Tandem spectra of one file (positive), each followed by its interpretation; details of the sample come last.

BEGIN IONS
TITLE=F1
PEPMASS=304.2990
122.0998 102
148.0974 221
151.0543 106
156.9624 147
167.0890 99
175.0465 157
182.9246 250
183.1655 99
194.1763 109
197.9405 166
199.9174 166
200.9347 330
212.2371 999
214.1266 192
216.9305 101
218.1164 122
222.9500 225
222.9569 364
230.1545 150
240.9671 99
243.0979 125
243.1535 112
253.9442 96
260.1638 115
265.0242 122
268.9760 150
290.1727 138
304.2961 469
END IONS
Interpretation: Tentatively Benzododecinium, CCCCCCCCCCCC[N+](C)(C)Cc1ccccc1 or a related isomer (C21H38N, [M]+). Much of the strong signal is not assigned to this ion. It comes off at 14.0 min. Collision energy 15.

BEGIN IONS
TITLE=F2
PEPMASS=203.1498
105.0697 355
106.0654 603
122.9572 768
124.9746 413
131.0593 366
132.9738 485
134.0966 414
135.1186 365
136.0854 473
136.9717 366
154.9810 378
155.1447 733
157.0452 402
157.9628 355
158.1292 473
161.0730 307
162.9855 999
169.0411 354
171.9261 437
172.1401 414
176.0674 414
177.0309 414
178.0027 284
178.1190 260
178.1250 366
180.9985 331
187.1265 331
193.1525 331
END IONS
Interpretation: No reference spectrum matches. No confident formula. Losses from the precursor: CH3NO to 158.1292. It comes off at 14.0 min. Collision energy 15.

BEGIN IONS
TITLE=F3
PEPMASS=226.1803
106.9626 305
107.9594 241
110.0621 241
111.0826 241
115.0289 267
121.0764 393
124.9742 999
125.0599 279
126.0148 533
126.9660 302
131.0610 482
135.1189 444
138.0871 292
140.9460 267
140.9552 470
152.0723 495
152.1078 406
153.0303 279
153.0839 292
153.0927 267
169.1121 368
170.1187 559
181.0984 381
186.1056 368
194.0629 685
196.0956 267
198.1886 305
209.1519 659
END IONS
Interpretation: Ion formula probably C13H24NO2+. This scan alone may not settle the call. Much of the strong signal is not assigned to this ion. It comes off at 14.1 min. Collision energy 15.

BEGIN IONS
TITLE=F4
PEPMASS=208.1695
103.0534 82 C8H7+
108.0836 44
122.0611 65 C7H8NO+
122.9546 56
122.9764 55
125.0964 82 C8H13O+
136.0743 59
140.9641 74
151.0557 78
151.1053 61
154.9552 50
162.0928 244
163.1223 90
165.1033 61
176.1070 195
176.1165 67
177.1151 268
178.1104 69
178.1226 290 C11H16NO+
179.1151 57
179.1299 157 C11H17NO+•
192.1390 999 C12H18NO+
193.1447 333
193.1673 88
193.1748 80
194.1397 78
194.1476 58
208.1696 965 C13H22NO+ precursor
END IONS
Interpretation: Likely formula C13H21NO ([M+H]+, ion C13H22NO+). This scan alone may not settle the call. It comes off at 14.2 min. Collision energy 15.

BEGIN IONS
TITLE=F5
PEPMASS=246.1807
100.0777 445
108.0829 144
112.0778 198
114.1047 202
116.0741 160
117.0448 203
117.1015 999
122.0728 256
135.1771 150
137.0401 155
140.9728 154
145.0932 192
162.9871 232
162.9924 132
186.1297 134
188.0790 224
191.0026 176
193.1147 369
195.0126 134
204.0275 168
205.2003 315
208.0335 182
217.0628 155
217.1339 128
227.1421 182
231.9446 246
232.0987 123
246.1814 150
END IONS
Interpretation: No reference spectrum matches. No confident formula. By mass alone: 117.1015 C5H13N2O+. It comes off at 14.2 min. Collision energy 15.

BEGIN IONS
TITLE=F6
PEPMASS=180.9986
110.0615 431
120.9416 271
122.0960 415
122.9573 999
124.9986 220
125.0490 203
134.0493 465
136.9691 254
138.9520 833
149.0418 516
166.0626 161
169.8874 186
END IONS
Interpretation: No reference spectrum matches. No confident formula. Losses from the precursor: C3H6 to 138.9520. The spectrum may be mixed. It comes off at 14.3 min. Collision energy 15.

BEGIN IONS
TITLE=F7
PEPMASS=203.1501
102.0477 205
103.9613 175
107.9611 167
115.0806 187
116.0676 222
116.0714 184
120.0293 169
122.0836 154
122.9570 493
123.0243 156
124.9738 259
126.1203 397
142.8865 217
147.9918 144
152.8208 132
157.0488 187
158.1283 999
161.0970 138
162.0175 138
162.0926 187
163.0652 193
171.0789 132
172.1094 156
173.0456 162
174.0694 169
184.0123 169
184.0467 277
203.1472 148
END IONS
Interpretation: Ion formula probably C8H19N4O2+. The call may need more than this one scan. Much of the strong signal is not assigned to this ion. It comes off at 14.3 min. Collision energy 15.

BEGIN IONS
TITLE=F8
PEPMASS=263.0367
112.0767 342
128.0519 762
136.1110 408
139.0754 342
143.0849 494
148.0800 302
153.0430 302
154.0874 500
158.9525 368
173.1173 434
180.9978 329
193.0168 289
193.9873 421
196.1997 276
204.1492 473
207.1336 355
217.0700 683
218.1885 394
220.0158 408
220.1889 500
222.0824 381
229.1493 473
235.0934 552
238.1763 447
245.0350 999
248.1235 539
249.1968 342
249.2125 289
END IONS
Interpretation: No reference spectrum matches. No confident formula. It comes off at 14.4 min. Collision energy 15.

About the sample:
Mass spectrometer: Waters SYNAPT G2-S
